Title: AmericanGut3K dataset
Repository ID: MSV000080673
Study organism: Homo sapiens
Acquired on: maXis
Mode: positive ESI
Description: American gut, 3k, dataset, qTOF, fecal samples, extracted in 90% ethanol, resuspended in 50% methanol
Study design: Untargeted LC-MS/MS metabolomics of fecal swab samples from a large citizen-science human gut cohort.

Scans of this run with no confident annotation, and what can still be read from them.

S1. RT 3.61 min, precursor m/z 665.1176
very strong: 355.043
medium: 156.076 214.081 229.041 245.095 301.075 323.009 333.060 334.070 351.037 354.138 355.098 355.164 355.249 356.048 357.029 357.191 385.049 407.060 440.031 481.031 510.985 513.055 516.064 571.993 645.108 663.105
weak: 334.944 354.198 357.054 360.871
Precursor loses HF to 645.108. By mass alone: 156.076 C6H10N3O2+.

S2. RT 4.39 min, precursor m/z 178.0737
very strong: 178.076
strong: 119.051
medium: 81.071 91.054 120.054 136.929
No confident match or formula.

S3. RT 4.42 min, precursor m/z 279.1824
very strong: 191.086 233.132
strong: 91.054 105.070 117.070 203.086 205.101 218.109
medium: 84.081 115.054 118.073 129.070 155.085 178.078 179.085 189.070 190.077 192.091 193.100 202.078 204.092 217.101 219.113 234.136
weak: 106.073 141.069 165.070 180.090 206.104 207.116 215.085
By mass alone: 155.085 C12H11+, 129.070 C10H9+, 117.070 C9H9+, 115.054 C9H7+, 105.070 C8H9+, 91.054 C7H7+, 84.081 C5H10N+. Commonly read as 91.054 (benzyl or tropylium), though other structures fit.

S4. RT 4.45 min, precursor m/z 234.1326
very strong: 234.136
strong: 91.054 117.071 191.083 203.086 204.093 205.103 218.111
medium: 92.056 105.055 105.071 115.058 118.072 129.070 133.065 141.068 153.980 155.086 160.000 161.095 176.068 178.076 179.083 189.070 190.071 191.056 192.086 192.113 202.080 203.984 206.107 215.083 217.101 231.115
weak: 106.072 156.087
By mass alone: 129.070 C10H9+, 105.055 C4H9O3+, 91.054 C7H7+. Commonly read as 91.054 (benzyl or tropylium), though other structures fit.

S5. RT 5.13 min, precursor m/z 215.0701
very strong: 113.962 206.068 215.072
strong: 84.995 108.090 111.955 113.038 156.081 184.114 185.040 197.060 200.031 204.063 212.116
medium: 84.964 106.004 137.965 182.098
Precursor loses H2O to 197.060. By mass alone: 113.038 C9H5+.

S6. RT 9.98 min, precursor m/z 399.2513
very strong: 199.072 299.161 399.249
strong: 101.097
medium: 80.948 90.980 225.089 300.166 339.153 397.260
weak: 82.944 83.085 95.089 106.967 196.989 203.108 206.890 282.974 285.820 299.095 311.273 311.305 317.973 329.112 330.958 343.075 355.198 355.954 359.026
[M+H]+ of C18H39O7P; probably Tri(butoxyethyl)phosphate, CCCCOCCOP(=O)(OCCOCCCC)OCCOCCCC or a near isomer. Likely class: Organic phosphoric acids and derivatives. A better scan would help confirm this. Estimated probability 0.83.
Ranked candidates for C18H39O7P [M+H]+: Tri(butoxyethyl)phosphate, CCCCOCCOP(=O)(OCCOCCCC)OCCOCCCC (0.37); tris[1-(2-methylpropoxy)ethyl] phosphate, CC(C)COC(C)OP(=O)(OC(C)OCC(C)C)OC(C)OCC(C)C (0.14); tris(1-propoxypropyl) phosphate, CCCOC(CC)OP(=O)(OC(CC)OCCC)OC(CC)OCCC (0.05); not listed (0.44)
Peaks: 83.085 C6H11+; 101.097 C6H13O+; 199.072 C6H16O5P+; 225.089 C8H18O5P+ (loss of C10H22O2); 299.161 C12H28O6P+ (loss of C6H12O); 399.249 precursor

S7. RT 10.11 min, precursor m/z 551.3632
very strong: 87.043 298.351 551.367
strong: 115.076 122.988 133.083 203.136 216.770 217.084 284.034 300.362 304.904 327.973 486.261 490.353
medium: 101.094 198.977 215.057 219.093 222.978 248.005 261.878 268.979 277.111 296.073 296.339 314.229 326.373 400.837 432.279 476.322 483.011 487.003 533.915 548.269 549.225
By mass alone: 87.043 C4H7O2+.

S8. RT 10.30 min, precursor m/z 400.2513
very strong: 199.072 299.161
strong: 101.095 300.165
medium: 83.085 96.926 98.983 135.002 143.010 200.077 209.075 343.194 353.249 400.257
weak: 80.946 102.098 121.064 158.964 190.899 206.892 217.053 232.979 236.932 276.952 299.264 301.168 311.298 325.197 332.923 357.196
[M+H]+ of C18H39O7P; best candidate, uncertain: Tri(butoxyethyl)phosphate, CCCCOCCOP(=O)(OCCOCCCC)OCCOCCCC. What was isolated is the M+1 isotope of that ion. Estimated probability 0.57.
